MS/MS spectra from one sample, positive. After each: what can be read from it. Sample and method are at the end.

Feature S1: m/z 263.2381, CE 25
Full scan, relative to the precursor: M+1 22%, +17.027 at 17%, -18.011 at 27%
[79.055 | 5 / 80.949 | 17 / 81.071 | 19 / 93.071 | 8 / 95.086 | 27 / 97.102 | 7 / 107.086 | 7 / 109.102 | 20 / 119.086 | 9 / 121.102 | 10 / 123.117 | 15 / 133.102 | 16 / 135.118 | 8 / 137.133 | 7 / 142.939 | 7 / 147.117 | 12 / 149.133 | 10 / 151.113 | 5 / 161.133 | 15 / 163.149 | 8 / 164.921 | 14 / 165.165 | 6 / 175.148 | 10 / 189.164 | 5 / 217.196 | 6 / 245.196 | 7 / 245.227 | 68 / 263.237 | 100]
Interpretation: Small ions: 165.165 C12H21+, 163.149 C12H19+, 151.113 C10H15O+, 137.133 C10H17+, 135.118 C10H15+, 133.102 C10H13+, 123.117 C9H15+, 121.102 C9H13+, 119.086 C9H11+, 109.102 C8H13+, 107.086 C8H11+, 97.102 C7H13+, 95.086 C7H11+, 93.071 C7H9+, 81.071 C6H9+, 79.055 C6H7+. Formula: undetermined. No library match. RT = 13.9 min

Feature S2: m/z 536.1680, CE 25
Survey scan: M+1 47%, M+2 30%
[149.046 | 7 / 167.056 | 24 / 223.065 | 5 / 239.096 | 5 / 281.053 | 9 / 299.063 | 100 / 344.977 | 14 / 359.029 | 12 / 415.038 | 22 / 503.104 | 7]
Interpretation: Likely siloxane background ion. RT = 13.9 min

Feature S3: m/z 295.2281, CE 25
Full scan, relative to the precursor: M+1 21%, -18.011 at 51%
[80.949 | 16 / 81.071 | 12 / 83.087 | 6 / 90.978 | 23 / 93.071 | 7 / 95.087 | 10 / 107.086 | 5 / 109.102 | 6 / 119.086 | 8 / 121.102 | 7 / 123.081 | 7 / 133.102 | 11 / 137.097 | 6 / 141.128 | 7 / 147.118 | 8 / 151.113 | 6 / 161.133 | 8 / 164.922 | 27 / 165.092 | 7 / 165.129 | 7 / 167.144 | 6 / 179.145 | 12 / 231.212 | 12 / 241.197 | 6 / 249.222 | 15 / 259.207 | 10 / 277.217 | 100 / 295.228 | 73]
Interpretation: Ion formula C18H31O3+; adduct and structure open. RT = 13.9 min

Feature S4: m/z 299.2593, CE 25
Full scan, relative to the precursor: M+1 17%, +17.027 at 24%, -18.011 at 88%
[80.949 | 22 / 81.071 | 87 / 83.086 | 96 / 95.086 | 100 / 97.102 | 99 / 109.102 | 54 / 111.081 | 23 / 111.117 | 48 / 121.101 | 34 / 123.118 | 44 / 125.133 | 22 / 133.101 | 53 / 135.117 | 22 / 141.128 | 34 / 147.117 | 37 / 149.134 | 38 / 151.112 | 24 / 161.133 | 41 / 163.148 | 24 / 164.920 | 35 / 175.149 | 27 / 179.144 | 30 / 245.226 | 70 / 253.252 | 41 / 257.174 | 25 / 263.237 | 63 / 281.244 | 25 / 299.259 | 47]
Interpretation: Likely formula C18H34O3 ([M+H]+, ion C18H35O3+). RT = 13.9 min.
Possible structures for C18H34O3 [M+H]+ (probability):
FA 18:1+1O, CCCCCCCCC1OC1CCCCCCCC(=O)O: 0.11
10-Oxooctadecanoic acid, CCCCCCCCC(=O)CCCCCCCCC(=O)O: 0.05
12-Oxooctadecanoic acid, CCCCCCC(=O)CCCCCCCCCCC(=O)O: 0.04
something else: 0.80
Peak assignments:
m/z 81.071 C6H9+
m/z 83.086 C6H11+
m/z 95.086 C7H11+
m/z 97.102 C7H13+
m/z 109.102 C8H13+
m/z 111.081 C7H11O+
m/z 111.117 C8H15+
m/z 121.101 C9H13+
m/z 123.118 C9H15+
m/z 125.133 C9H17+
m/z 133.101 C10H13+
m/z 135.117 C10H15+
m/z 141.128 C9H17O+
m/z 149.134 C11H17+
m/z 161.133 C12H17+
m/z 299.259 precursor

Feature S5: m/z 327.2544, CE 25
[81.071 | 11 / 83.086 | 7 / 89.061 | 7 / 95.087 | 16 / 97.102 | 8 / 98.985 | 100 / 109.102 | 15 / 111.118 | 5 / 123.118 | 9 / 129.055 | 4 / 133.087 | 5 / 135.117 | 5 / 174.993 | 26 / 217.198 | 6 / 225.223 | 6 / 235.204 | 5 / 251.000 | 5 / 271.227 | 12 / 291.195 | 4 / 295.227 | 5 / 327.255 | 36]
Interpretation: Ion formula C19H35O4+; adduct and structure open. This scan alone may not settle the call. Some main peaks are unassigned, so the spectrum may be mixed. The spectrum may be mixed. RT = 13.9 min

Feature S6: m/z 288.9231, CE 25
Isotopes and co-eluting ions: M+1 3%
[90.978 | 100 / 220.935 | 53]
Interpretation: Likely inorganic or metal-containing ion. RT = 13.9 min

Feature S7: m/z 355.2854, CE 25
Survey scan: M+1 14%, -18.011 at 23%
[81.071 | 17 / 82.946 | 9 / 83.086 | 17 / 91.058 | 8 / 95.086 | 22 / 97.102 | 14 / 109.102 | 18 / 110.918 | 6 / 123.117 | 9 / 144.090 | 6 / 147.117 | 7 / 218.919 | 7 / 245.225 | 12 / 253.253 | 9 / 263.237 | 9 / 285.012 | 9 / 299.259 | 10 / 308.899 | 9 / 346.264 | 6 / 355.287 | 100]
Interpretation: Ion formula C21H39O4+; adduct and structure open. This scan alone may not settle the call. RT = 13.9 min.
Peak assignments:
m/z 81.071 C6H9+
m/z 83.086 C6H11+
m/z 95.086 C7H11+
m/z 97.102 C7H13+
m/z 109.102 C8H13+
m/z 123.117 C9H15+
m/z 299.259 C18H35O3+ loss of C3H4O
m/z 355.287 precursor

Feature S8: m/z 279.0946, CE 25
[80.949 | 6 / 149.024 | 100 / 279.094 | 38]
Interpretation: Ion formula C18H16OP+; adduct and structure open. Some main peaks are unassigned, so the spectrum may be mixed. The spectrum may be mixed. RT = 13.9 min

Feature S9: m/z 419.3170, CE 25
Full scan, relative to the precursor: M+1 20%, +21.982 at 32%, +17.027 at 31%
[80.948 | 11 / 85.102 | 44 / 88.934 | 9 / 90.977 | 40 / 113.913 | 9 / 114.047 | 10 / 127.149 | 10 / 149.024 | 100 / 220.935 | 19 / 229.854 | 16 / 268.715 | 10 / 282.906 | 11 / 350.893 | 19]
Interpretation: Tentatively Diisononyl phthalate, CC(C)CCCCCCOC(=O)c1ccccc1C(=O)OCCCCCCC(C)C or a related isomer (C26H42O4, [M+H]+). Class: Benzene and substituted derivatives. This scan alone may not settle the call. RT = 13.8 min.
Possible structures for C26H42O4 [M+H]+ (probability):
Diisononyl phthalate, CC(C)CCCCCCOC(=O)c1ccccc1C(=O)OCCCCCCC(C)C: 0.27
Octyl decyl phthalate, CCCCCCCCCCOC(=O)c1ccccc1C(=O)OCCCCCCCC: 0.04
bis(2-ethylheptyl) benzene-1,2-dicarboxylate, CCCCCC(CC)COC(=O)c1ccccc1C(=O)OCC(CC)CCCCC: 0.04
Dinonyl phthalate, CCCCCCCCCOC(=O)c1ccccc1C(=O)OCCCCCCCCC: 0.03
something else: 0.62
Peak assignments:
m/z 85.102 C6H13+
m/z 114.047 C9H6+•
m/z 127.149 C9H19+
m/z 149.024 C8H5O3+

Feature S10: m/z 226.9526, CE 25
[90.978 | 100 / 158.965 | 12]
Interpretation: Probably not a sample metabolite as such: salt cluster ion, C3HO4F3Na3+. RT = 13.9 min

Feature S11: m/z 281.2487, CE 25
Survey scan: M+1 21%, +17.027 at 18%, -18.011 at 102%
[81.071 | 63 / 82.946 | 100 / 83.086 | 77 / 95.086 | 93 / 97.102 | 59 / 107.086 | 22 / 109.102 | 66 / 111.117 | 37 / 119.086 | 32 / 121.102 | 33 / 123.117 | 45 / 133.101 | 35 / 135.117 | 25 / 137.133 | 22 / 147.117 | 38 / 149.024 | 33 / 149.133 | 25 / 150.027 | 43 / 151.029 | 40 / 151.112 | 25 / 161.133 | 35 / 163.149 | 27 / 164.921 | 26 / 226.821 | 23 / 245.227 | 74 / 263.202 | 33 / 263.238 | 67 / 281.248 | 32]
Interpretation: Ion formula C18H33O2+; adduct and structure open. RT = 13.8 min.
Peak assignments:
m/z 81.071 C6H9+
m/z 83.086 C6H11+
m/z 95.086 C7H11+
m/z 97.102 C7H13+
m/z 107.086 C8H11+
m/z 109.102 C8H13+
m/z 111.117 C8H15+
m/z 119.086 C9H11+
m/z 121.102 C9H13+
m/z 123.117 C9H15+
m/z 135.117 C10H15+
m/z 137.133 C10H17+
m/z 147.117 C11H15+
m/z 149.133 C11H17+
m/z 151.112 C10H15O+
m/z 163.149 C12H19+
m/z 281.248 precursor

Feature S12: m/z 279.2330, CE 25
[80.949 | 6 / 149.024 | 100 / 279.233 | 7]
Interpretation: Ion formula C18H31O2+; adduct and structure open. This scan alone may not settle the call. Some main peaks are unassigned, so the spectrum may be mixed. The spectrum may be mixed. RT = 13.9 min

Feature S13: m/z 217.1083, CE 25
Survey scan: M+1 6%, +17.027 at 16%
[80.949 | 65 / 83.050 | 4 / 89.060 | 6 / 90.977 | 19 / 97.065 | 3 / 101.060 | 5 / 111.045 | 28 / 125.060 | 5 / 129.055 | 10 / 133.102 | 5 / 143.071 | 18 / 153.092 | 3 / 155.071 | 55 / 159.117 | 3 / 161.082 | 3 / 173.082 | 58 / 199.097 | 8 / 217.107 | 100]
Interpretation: Small ions: 143.071 C7H11O3+, 111.045 C6H7O2+, 101.060 C5H9O2+, 89.060 C4H9O2+, 83.050 C5H7O+. Formula: undetermined. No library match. RT = 13.9 min

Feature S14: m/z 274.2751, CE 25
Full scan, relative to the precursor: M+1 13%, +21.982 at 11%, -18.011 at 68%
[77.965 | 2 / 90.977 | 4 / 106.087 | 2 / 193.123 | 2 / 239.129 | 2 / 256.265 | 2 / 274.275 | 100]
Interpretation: Ion formula C16H36NO2+; adduct and structure open. RT = 13.9 min

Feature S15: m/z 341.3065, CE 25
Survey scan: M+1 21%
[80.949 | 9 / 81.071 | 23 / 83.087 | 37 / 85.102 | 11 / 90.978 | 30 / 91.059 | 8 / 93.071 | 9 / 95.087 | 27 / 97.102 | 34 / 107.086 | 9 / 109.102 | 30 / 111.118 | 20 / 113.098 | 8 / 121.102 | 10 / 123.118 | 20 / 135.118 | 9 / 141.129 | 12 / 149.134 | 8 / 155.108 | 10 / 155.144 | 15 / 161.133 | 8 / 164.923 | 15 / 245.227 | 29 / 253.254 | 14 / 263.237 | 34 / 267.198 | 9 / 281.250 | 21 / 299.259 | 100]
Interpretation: Small ions: 155.108 C9H15O2+, 141.129 C9H17O+, 135.118 C10H15+, 123.118 C9H15+, 121.102 C9H13+, 113.098 C7H13O+, 111.118 C8H15+, 109.102 C8H13+, 107.086 C8H11+, 97.102 C7H13+, 95.087 C7H11+, 93.071 C7H9+, 85.102 C6H13+, 83.087 C6H11+, 81.071 C6H9+. Formula: undetermined. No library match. RT = 13.9 min

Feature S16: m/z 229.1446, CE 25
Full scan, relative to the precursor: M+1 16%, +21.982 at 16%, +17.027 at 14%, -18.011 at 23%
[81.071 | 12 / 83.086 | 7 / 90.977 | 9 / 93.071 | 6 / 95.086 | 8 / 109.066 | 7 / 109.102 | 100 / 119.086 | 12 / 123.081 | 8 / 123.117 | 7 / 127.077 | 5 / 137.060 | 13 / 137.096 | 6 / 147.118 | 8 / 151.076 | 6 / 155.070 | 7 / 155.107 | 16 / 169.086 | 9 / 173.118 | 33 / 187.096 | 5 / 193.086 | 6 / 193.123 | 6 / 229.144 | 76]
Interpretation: Tentative formulas, best first: C12H21O4+ 0.84. The first would be C12H20O4 as [M+H]+. Assuming C12H21O4+: fragments: 193.123 C12H17O2+, 173.118 C9H17O3+, 155.107 C9H15O2+, 151.076 C9H11O2+, 147.118 C11H15+, 137.096 C9H13O+, 127.077 C7H11O2+, 123.117 C9H15+, 123.081 C8H11O+, 119.086 C9H11+, 109.102 C8H13+, 109.066 C7H9O+, 95.086 C7H11+, 93.071 C7H9+, 83.086 C6H11+, 81.071 C6H9+. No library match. RT = 13.9 min

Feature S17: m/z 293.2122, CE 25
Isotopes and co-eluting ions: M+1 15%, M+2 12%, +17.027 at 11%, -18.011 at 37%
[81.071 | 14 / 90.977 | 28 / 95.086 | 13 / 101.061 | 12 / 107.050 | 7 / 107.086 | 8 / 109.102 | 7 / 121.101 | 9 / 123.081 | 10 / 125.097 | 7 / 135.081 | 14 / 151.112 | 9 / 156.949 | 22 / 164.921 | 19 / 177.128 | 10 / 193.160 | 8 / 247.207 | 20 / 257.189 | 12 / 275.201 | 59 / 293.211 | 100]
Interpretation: Losses from the precursor: CH2O2 to 247.207. Small ions: 135.081 C9H11O+, 125.097 C8H13O+, 109.102 C8H13+, 107.086 C8H11+, 107.050 C7H7O+, 101.061 C5H9O2+, 95.086 C7H11+, 81.071 C6H9+. Formula: undetermined. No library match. RT = 13.9 min

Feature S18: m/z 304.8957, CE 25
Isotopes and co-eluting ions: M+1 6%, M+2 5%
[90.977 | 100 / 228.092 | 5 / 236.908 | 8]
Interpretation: Likely inorganic or metal-containing ion. This scan alone may not settle the call. RT = 13.8 min

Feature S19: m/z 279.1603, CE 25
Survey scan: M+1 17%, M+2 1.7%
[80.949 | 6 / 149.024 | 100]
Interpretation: Likely formula C16H22O4 ([M+H]+, ion C16H23O4+). Class: Benzene and substituted derivatives. RT = 13.9 min.
Possible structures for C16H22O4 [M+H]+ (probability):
Dibutyl phthalate, CCCCOC(=O)c1ccccc1C(=O)OCCCC: 0.30
Diisobutyl phthalate, CC(C)COC(=O)c1ccccc1C(=O)OCC(C)C: 0.08
something else: 0.62
Peak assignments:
m/z 149.024 C8H5O3+

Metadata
Organism: Mus musculus
Acquired on: Thermo Q Exactive Plus Orbitrap
Treatment: normal diet
Time: 16 weeks
Material: liver
Genotype: wild type
Method: positive mode, reversed phase C18
Run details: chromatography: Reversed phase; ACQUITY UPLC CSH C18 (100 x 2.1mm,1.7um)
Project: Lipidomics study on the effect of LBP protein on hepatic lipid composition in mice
